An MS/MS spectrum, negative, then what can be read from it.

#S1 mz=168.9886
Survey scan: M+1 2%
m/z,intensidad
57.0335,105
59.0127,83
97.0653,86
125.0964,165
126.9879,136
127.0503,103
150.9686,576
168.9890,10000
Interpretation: Likely inorganic or metal-containing ion. This scan alone may not settle the call. Eluted at 9.6 min. Collision energy 30.

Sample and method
Sample origin: Homo sapiens
MS platform: Thermo Q Exactive Plus Orbitrap
Run details: genotype: doxycycline-inducible NRF2 knockdown (shNRF2); strain: A549; material: cultured cells; method: HILIC amide, negative mode, 1,2-13C-glucose labelling; sample source: A549 Human Lung Cancer Cell; treatment: Cell Count
Study: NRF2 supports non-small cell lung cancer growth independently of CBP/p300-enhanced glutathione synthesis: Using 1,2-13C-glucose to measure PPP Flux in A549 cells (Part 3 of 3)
